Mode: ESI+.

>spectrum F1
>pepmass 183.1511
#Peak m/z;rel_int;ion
95.011;31;
141.960;124;
156.140;565;C9H18NO+ (loss of HCN)
158.975;89;
159.975;140;
162.034;36;
165.054;38;
183.151;999;precursor
$$$$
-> C10H19N2O+; most likely C10H18N2O as [M+H]+. No structure assigned. This scan alone may not settle the call. Elutes at 214 s.

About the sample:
Source: Mus musculus
Mass spectrometer: maXis
Material: feces
Time: 11 months
Health: NASH, obese, no b or t cells
Extract: ethanol-water (9:1)
Method: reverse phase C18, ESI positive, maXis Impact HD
Strain: C57Bl/6
Treatment: high-fat diet
Antibiotics: none
Genotype: Rag1 knockout
Project: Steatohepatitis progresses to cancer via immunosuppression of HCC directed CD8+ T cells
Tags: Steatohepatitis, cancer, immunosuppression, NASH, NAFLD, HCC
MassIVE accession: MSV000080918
